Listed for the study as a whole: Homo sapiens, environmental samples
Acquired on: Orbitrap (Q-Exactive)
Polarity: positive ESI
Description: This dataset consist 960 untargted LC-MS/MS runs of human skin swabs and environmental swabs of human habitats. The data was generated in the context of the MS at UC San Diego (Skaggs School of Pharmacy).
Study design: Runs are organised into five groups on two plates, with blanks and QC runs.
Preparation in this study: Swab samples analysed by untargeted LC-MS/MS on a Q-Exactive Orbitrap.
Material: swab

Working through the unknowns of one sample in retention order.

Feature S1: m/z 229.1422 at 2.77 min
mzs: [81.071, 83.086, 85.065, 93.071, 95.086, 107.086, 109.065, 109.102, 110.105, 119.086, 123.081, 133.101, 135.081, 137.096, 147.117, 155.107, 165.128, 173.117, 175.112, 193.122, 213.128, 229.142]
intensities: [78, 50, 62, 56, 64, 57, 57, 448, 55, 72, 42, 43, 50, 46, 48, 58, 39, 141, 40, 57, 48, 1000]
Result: Mass differences fit 2 H2O to 193.122. Small ions: 173.117 C9H17O3+, 165.128 C11H17O+, 155.107 C9H15O2+, 137.096 C9H13O+, 109.102 C8H13+, 109.065 C7H9O+, 107.086 C8H11+, 95.086 C7H11+, 85.065 C5H9O+, 83.086 C6H11+, 81.071 C6H9+.

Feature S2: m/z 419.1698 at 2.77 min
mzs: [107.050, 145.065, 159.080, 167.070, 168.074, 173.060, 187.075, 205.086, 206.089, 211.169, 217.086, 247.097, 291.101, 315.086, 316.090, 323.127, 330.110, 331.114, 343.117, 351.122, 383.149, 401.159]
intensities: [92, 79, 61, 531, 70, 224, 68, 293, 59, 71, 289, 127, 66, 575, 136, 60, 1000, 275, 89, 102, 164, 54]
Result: Likely syringaresinol, COc1cc(C2OCC3C(c4cc(OC)c(O)c(OC)c4)OCC23)cc(OC)c1O or a close isomer (C22H26O8, [M+H]+).
Peak assignments: 401.159 C22H25O7+ (loss of H2O); 383.149 C22H23O6+ (loss of 2 H2O); 351.122 C21H19O5+ (loss of CH8O3); 343.117 C19H19O6+ (loss of C3H8O2); 330.110 C18H18O6+•; 315.086 C17H15O6+ (loss of C5H12O2); 291.101 C19H15O3+ (loss of C3H12O5); 247.097 C14H15O4+ (loss of C8H12O4); 217.086 C13H13O3+; 205.086 C12H13O3+; 187.075 C12H11O2+; 173.060 C11H9O2+; 167.070 C9H11O3+; 159.080 C11H11O+; 145.065 C10H9O+; 107.050 C7H7O+
Candidates for C22H26O8 [M+H]+, with the chance of each: 0.43 syringaresinol, COc1cc(C2OCC3C(c4cc(OC)c(O)c(OC)c4)OCC23)cc(OC)c1O; 0.57 none of these

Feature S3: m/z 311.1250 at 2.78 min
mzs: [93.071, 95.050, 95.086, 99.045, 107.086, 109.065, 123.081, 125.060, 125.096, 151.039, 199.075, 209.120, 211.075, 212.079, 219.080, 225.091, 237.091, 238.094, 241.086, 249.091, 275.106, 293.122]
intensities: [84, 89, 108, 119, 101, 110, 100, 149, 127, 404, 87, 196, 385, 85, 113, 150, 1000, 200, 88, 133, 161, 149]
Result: Small ions: 125.060 C7H9O2+, 109.065 C7H9O+, 107.086 C8H11+, 99.045 C5H7O2+, 95.086 C7H11+, 95.050 C6H7O+.

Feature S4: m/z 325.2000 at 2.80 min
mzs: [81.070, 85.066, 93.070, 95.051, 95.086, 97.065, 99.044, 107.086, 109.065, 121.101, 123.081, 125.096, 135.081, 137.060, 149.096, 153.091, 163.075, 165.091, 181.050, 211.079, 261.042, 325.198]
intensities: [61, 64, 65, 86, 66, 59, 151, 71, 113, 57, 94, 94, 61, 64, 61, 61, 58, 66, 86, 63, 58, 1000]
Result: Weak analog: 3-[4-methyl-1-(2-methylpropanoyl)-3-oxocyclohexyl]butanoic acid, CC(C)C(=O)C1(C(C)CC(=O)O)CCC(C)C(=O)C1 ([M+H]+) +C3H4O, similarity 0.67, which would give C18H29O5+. Formula candidates: C18H29O5+ (81% of fragment height). Small ions: 149.096 C10H13O+, 109.065 C7H9O+, 107.086 C8H11+, 99.044 C5H7O2+, 97.065 C6H9O+, 95.086 C7H11+, 93.070 C7H9+, 81.070 C6H9+.

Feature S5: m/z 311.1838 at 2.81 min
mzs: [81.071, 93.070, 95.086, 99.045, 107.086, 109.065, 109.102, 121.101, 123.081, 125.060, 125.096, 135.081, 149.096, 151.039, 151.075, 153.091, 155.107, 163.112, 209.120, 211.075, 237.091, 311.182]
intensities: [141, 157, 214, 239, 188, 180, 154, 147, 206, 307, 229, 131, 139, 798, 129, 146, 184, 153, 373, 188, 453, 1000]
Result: Small ions: 163.112 C11H15O+, 155.107 C9H15O2+, 149.096 C10H13O+, 125.060 C7H9O2+, 109.102 C8H13+, 109.065 C7H9O+, 107.086 C8H11+, 99.045 C5H7O2+, 95.086 C7H11+, 93.070 C7H9+, 81.071 C6H9+.

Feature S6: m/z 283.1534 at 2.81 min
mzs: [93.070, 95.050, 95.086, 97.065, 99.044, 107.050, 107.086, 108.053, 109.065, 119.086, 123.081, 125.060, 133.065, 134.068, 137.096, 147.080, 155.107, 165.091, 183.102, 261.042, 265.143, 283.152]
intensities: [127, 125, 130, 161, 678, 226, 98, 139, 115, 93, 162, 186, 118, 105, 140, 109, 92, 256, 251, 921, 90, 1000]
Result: Mass differences fit C6H10O4 to 137.096. Small ions: 155.107 C9H15O2+, 137.096 C9H13O+, 125.060 C7H9O2+, 119.086 C9H11+, 109.065 C7H9O+, 107.086 C8H11+, 107.050 C7H7O+, 99.044 C5H7O2+, 97.065 C6H9O+, 95.086 C7H11+, 95.050 C6H7O+, 93.070 C7H9+.

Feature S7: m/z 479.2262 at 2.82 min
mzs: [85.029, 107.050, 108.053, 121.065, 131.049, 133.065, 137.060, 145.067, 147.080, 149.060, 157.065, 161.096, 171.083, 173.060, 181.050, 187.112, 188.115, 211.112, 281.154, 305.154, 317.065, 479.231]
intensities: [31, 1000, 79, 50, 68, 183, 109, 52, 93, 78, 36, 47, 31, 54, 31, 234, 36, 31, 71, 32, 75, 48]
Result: [M+H]+ of C25H34O9; a weak lead is OCC1OC(OC(CCc2ccc(O)cc2)CC(O)CCc2ccc(O)cc2)C(O)C(O)C1O or something close to it.
Peak assignments: 479.231 C25H35O9+ precursor; 281.154 C19H21O2+ (loss of C6H14O7); 187.112 C13H15O+; 173.060 C11H9O2+; 161.096 C11H13O+; 149.060 C9H9O2+; 147.080 C10H11O+; 137.060 C8H9O2+; 133.065 C9H9O+; 131.049 C9H7O+; 121.065 C8H9O+; 107.050 C7H7O+
Candidates for C25H34O9 [M+H]+, with the chance of each: 0.19 OCC1OC(OC(CCc2ccc(O)cc2)CC(O)CCc2ccc(O)cc2)C(O)C(O)C1O; 0.81 none of these

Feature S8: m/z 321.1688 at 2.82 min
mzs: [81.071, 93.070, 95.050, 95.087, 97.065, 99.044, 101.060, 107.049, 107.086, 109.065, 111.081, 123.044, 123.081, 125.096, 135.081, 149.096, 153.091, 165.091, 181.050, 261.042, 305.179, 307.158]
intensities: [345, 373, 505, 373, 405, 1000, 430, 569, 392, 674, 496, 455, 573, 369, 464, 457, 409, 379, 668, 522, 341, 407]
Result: Best ion formula, uncertain: C18H25O5+. Possibly formed in the source.
Peak assignments: 181.050 C9H9O4+ (loss of C9H16O); 165.091 C10H13O2+ (loss of C8H12O3); 153.091 C9H13O2+ (loss of C9H12O3); 149.096 C10H13O+ (loss of C8H12O4); 123.044 C7H7O2+ (loss of C11H18O3); 111.081 C7H11O+; 109.065 C7H9O+; 107.086 C8H11+; 107.049 C7H7O+; 101.060 C5H9O2+; 99.044 C5H7O2+; 97.065 C6H9O+; 95.050 C6H7O+; 93.070 C7H9+; 81.071 C6H9+

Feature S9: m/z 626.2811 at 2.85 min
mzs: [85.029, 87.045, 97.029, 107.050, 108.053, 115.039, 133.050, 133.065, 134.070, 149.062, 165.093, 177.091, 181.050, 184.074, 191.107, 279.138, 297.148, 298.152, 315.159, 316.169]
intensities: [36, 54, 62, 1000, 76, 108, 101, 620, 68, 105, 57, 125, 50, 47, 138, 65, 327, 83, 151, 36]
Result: [M+NH4]+ of C30H40O13; a weak lead is O=C(CCc1ccc(O)cc1)CC(CCc1ccc(O)cc1)OC1OCC(O)C(OC2OC(CO)C(O)C(O)C2O)C1O or something close to it. Likely class: Diarylheptanoids.
Peak assignments: 315.159 C19H23O4+; 297.148 C19H21O3+; 279.138 C19H19O2+; 191.107 C12H15O2+; 181.050 C9H9O4+; 177.091 C11H13O2+; 133.065 C9H9O+; 133.050 C5H9O4+; 115.039 C5H7O3+; 107.050 C7H7O+; 97.029 C5H5O2+; 87.045 C4H7O2+
Candidates for C30H40O13 [M+NH4]+, with the chance of each: 0.05 O=C(CCc1ccc(O)cc1)CC(CCc1ccc(O)cc1)OC1OC(CO)C(O)C(O)C1OC1OCC(O)(CO)C1O; 0.04 O=C(CCc1ccc(O)cc1)CC(CCc1ccc(O)cc1)OC1OC(COC2OC(CO)C(O)C2O)C(O)C(O)C1O; 0.04 O=C(CCc1ccc(O)cc1)CC(CCc1ccc(O)cc1)OC1OC(COC2OCC(O)(CO)C2O)C(O)C(O)C1O; 0.03 O=C(CCc1ccc(O)cc1)CC(CCc1ccc(O)cc1)OC1OCC(O)C(OC2OC(CO)C(O)C(O)C2O)C1O; 0.84 none of these

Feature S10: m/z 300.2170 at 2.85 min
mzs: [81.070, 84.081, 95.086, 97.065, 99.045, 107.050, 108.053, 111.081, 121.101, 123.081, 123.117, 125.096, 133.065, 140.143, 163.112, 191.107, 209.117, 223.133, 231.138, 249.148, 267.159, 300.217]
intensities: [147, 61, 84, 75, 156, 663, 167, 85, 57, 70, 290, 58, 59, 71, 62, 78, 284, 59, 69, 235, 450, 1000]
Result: Tentatively the lipid FA 14:1;O amide of glycine (C16H29NO4, [M+H]+). A better scan would help confirm this.
Peak assignments: 300.217 C16H30NO4+ precursor; 223.133 C13H19O3+ (loss of C3H11NO); 163.112 C11H15O+ (loss of C5H15NO3); 140.143 C9H18N+ (loss of C7H12O4); 133.065 C9H9O+ (loss of C7H21NO3); 123.117 C9H15+ (loss of C7H15NO4); 111.081 C7H11O+ (loss of C9H19NO3); 107.050 C7H7O+ (loss of C9H23NO3); 99.045 C5H7O2+; 97.065 C6H9O+; 95.086 C7H11+; 84.081 C5H10N+; 81.070 C6H9+

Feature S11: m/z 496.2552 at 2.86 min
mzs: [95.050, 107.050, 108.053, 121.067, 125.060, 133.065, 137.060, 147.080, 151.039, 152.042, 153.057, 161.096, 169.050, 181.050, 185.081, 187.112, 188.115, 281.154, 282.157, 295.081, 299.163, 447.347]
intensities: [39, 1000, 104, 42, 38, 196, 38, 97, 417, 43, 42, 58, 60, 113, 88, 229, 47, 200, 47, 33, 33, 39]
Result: [M+NH4]+ of C25H34O9; a weak lead is OCC1OC(OC(CCc2ccc(O)cc2)CC(O)CCc2ccc(O)cc2)C(O)C(O)C1O or something close to it.
Peak assignments: 187.112 C13H15O+; 185.081 C9H13O4+; 181.050 C9H9O4+; 169.050 C8H9O4+; 161.096 C11H13O+; 151.039 C8H7O3+; 147.080 C10H11O+; 133.065 C9H9O+; 107.050 C7H7O+
Candidates for C25H34O9 [M+NH4]+, with the chance of each: 0.50 OCC1OC(OC(CCc2ccc(O)cc2)CC(O)CCc2ccc(O)cc2)C(O)C(O)C1O; 0.06 OCC1OC(OC(CCc2ccc(O)cc2)C(O)CCCc2ccc(O)cc2)C(O)C(O)C1O; 0.44 none of these

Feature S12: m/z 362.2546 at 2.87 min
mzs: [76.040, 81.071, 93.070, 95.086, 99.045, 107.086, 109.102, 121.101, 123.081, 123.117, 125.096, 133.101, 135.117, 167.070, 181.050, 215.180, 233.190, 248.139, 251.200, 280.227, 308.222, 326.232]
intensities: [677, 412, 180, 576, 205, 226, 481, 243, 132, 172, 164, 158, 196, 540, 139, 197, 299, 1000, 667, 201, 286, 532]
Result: Ion C18H36NO6+, likely [M+H]+ of C18H35NO6; structure open. Likely class: Carboxylic acids and derivatives. A better scan would help confirm this.
Peak assignments: 326.232 C18H32NO4+ (loss of 2 H2O); 308.222 C18H30NO3+ (loss of 3 H2O); 280.227 C17H30NO2+ (loss of CH6O4); 251.200 C16H27O2+ (loss of C2H9NO4); 233.190 C16H25O+ (loss of C2H11NO5); 215.180 C16H23+ (loss of C2H13NO6); 181.050 C9H9O4+ (loss of C9H27NO2); 167.070 C9H11O3+ (loss of C9H25NO3); 135.117 C10H15+; 133.101 C10H13+; 123.117 C9H15+; 109.102 C8H13+; 107.086 C8H11+; 99.045 C5H7O2+; 95.086 C7H11+; 93.070 C7H9+; 81.071 C6H9+; 76.040 C2H6NO2+
Candidates for C18H35NO6 [M+H]+, with the chance of each: 0.15 O=C(O)CNC(=O)CCCCCCCC(O)C(O)CCCCCCO (in silico); 0.85 none of these

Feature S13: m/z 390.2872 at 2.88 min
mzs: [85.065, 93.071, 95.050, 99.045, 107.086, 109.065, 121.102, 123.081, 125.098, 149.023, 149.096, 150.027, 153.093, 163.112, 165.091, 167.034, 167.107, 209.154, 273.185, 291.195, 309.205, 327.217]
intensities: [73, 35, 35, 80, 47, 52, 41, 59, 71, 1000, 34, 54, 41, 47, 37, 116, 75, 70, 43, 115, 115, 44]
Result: Small ions: 109.065 C7H9O+, 99.045 C5H7O2+, 85.065 C5H9O+.

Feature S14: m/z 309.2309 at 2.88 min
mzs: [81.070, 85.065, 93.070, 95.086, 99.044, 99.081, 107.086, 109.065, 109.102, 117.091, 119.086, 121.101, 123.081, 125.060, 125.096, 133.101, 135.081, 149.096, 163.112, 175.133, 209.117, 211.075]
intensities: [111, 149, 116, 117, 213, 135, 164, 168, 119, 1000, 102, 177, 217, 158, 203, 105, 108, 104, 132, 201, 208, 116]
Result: Small ions: 133.101 C10H13+, 119.086 C9H11+, 117.091 C6H13O2+, 109.102 C8H13+, 109.065 C7H9O+, 107.086 C8H11+, 99.081 C6H11O+, 99.044 C5H7O2+, 95.086 C7H11+, 93.070 C7H9+, 85.065 C5H9O+, 81.070 C6H9+.

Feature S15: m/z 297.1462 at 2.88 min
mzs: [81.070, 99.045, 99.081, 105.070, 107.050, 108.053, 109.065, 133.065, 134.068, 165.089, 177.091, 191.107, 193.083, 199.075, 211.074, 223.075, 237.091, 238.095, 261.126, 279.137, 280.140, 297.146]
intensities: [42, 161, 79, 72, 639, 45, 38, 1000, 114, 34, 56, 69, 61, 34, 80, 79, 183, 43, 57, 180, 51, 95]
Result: Formula candidates: C12H26O6P+ (58% of fragment height); C17H22NaO3+ (64% of fragment height). The first would be C12H25O6P as [M+H]+. If C12H26O6P+: peaks explained: 261.126 C12H22O4P+, 211.074 C7H16O5P+, 191.107 C12H15O2+, 177.091 C11H13O2+, 133.065 C9H9O+, 107.050 C7H7O+, 105.070 C8H9+, 99.081 C6H11O+, 99.045 C5H7O2+, 81.070 C6H9+.
